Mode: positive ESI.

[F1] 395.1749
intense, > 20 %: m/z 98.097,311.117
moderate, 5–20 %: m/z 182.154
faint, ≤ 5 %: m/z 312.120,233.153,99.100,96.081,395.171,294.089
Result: Small ions: 98.097 C6H12N+. No formula scored well. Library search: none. RT = 191 s

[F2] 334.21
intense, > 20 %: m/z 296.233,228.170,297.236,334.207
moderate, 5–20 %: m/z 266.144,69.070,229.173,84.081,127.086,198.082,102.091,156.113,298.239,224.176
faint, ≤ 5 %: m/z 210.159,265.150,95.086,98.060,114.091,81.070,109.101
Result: Small ions: 156.113 C7H14N3O+, 127.086 C6H11N2O+, 102.091 C5H12NO+, 84.081 C5H10N+, 69.070 C5H9+. No formula scored well. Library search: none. RT = 192 s

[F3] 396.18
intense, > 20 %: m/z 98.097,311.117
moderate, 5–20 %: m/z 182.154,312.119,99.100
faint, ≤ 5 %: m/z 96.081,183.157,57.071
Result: [M+H]+ of C18H26N4O4S; best candidate, uncertain: CC(C)CC(=O)N1CCCC(COc2cccc3c2C(N)=NS(=O)(=O)N3)C1. What was isolated is the M+1 isotope of that ion. (p = 0.59). RT = 192 s

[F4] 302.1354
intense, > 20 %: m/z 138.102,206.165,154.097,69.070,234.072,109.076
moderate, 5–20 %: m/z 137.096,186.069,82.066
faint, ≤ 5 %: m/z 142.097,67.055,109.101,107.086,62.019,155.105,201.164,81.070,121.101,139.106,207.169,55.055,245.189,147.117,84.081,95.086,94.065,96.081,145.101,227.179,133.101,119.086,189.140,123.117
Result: Small ions: 154.097 C7H12N3O+, 138.102 C7H12N3+, 109.076 C6H9N2+, 82.066 C5H8N+, 69.070 C5H9+. No formula scored well. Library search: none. RT = 193 s

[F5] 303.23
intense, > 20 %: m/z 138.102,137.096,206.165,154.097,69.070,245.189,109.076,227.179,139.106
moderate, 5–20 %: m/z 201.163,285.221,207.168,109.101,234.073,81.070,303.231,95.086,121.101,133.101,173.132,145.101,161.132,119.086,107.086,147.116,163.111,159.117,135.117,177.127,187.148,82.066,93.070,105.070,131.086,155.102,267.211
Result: Small ions: 173.132 C13H17+, 161.132 C12H17+, 159.117 C12H15+, 147.116 C11H15+, 145.101 C11H13+, 138.102 C7H12N3+, 135.117 C10H15+, 133.101 C10H13+, 131.086 C10H11+, 121.101 C9H13+, 119.086 C9H11+, 109.101 C8H13+, 107.086 C8H11+, 95.086 C7H11+, 93.070 C7H9+, 82.066 C5H8N+, 81.070 C6H9+, 69.070 C5H9+. No formula scored well. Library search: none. RT = 193 s

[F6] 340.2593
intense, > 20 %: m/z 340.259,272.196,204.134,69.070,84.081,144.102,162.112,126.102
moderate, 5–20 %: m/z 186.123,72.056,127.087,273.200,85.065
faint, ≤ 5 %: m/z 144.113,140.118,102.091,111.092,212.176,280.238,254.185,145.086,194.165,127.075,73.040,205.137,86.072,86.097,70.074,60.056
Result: Small ions: 144.113 C6H14N3O+, 144.102 C7H14NO2+, 127.087 C6H11N2O+, 126.102 C6H12N3+, 85.065 C5H9O+, 84.081 C5H10N+, 72.056 C2H6N3+, 69.070 C5H9+. Commonly read as 84.081 (lysine or pipecolate immonium), though other structures fit. No formula scored well. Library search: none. RT = 193 s

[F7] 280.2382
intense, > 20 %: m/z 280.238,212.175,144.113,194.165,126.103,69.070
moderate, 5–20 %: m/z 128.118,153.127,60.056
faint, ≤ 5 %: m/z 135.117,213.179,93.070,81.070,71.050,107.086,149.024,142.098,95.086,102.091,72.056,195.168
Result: Small ions: 144.113 C6H14N3O+, 135.117 C10H15+, 128.118 C6H14N3+, 126.103 C6H12N3+, 69.070 C5H9+. No formula scored well. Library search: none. RT = 193 s

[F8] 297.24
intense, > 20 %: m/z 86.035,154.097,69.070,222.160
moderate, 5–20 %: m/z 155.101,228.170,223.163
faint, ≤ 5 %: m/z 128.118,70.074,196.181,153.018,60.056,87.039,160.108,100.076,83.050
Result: Small ions: 154.097 C7H12N3O+, 69.070 C5H9+. No formula scored well. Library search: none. RT = 193 s

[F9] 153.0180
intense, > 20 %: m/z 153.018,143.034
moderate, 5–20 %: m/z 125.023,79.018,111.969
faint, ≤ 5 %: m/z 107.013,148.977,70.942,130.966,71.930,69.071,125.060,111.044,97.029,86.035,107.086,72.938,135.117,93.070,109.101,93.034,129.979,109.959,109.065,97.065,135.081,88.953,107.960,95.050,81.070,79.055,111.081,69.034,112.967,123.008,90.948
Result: Small ions: 125.023 C6H5O3+, 97.029 C5H5O2+, 93.034 C6H5O+, 79.018 C5H3O+. No formula scored well. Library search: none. RT = 194 s

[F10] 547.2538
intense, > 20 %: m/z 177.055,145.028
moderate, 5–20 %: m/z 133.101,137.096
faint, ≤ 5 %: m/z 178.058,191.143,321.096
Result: Small ions: 137.096 C9H13O+, 133.101 C10H13+. No formula scored well. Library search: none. RT = 194 s

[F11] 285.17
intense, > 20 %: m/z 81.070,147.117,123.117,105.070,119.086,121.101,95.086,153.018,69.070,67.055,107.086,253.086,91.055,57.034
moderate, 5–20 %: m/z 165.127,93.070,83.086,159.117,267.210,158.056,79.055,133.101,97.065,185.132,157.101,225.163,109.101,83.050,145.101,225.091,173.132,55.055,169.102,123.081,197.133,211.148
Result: Small ions: 147.117 C11H15+, 133.101 C10H13+, 123.117 C9H15+, 123.081 C8H11O+, 121.101 C9H13+, 119.086 C9H11+, 109.101 C8H13+, 107.086 C8H11+, 105.070 C8H9+, 97.065 C6H9O+, 95.086 C7H11+, 93.070 C7H9+, 91.055 C7H7+, 83.086 C6H11+, 83.050 C5H7O+, 81.070 C6H9+, 79.055 C6H7+, 69.070 C5H9+, 67.055 C5H7+, 55.055 C4H7+. Commonly read as 91.055 (benzyl or tropylium), though other structures fit. No formula scored well. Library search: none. RT = 195 s

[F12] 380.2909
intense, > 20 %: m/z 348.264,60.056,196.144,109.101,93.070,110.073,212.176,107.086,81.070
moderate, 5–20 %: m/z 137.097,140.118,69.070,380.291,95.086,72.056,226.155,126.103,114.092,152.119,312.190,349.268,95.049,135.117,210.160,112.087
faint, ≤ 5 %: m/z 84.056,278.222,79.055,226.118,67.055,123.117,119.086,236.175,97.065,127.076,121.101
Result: Small ions: 152.119 C8H14N3+, 140.118 C7H14N3+, 137.097 C9H13O+, 135.117 C10H15+, 126.103 C6H12N3+, 114.092 C6H12NO+, 112.087 C5H10N3+, 109.101 C8H13+, 107.086 C8H11+, 95.086 C7H11+, 95.049 C6H7O+, 93.070 C7H9+, 81.070 C6H9+, 72.056 C2H6N3+, 69.070 C5H9+. No formula scored well. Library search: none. RT = 196 s

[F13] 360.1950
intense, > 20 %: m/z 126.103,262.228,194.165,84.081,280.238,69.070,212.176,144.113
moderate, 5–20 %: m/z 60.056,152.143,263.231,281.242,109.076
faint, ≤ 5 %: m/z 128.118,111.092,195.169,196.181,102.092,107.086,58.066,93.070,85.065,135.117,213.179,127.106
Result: Small ions: 152.143 C10H18N+, 144.113 C6H14N3O+, 126.103 C6H12N3+, 109.076 C6H9N2+, 84.081 C5H10N+, 69.070 C5H9+. Commonly read as 84.081 (lysine or pipecolate immonium), though other structures fit. No formula scored well. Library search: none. RT = 199 s

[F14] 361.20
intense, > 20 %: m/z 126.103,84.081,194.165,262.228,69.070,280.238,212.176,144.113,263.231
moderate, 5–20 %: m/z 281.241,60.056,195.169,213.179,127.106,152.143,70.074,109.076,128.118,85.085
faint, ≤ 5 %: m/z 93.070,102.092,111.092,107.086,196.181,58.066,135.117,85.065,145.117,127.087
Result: Small ions: 152.143 C10H18N+, 144.113 C6H14N3O+, 128.118 C6H14N3+, 126.103 C6H12N3+, 109.076 C6H9N2+, 84.081 C5H10N+, 69.070 C5H9+. Commonly read as 84.081 (lysine or pipecolate immonium), though other structures fit. No formula scored well. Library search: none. RT = 199 s

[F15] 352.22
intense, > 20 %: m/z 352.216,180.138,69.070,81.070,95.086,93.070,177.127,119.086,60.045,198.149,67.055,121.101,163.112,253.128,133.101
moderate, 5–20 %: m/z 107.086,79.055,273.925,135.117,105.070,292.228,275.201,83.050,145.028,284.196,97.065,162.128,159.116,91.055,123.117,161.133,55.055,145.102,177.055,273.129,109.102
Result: Small ions: 145.102 C11H13+, 135.117 C10H15+, 133.101 C10H13+, 123.117 C9H15+, 121.101 C9H13+, 119.086 C9H11+, 109.102 C8H13+, 107.086 C8H11+, 105.070 C8H9+, 97.065 C6H9O+, 95.086 C7H11+, 93.070 C7H9+, 91.055 C7H7+, 83.050 C5H7O+, 81.070 C6H9+, 79.055 C6H7+, 69.070 C5H9+, 67.055 C5H7+, 60.045 C2H6NO+, 55.055 C4H7+. Commonly read as 91.055 (benzyl or tropylium), though other structures fit. No formula scored well. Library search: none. RT = 200 s

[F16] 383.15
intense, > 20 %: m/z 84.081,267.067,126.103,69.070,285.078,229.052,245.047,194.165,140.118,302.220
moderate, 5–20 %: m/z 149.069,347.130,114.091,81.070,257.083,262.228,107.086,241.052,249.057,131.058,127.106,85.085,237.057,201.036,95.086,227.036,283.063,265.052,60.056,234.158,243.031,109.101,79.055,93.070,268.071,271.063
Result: Small ions: 140.118 C7H14N3+, 126.103 C6H12N3+, 114.091 C6H12NO+, 109.101 C8H13+, 107.086 C8H11+, 95.086 C7H11+, 93.070 C7H9+, 84.081 C5H10N+, 81.070 C6H9+, 79.055 C6H7+, 69.070 C5H9+. Commonly read as 84.081 (lysine or pipecolate immonium), though other structures fit. No formula scored well. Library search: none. RT = 200 s

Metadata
Organism or sample type: Euphorbiaceae
MS platform: Q-Exactive Plus
Study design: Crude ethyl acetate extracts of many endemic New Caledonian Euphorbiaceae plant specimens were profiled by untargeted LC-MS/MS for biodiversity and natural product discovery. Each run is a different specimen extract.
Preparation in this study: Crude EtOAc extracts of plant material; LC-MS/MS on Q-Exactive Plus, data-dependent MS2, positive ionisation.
Material: plant crude extract
Extract: ethyl acetate
Method: Q-Exactive Plus, ddMS2, positive mode
Setting: New Caledonia
Title: New Caledonian Euphorbiaceae part2
MassIVE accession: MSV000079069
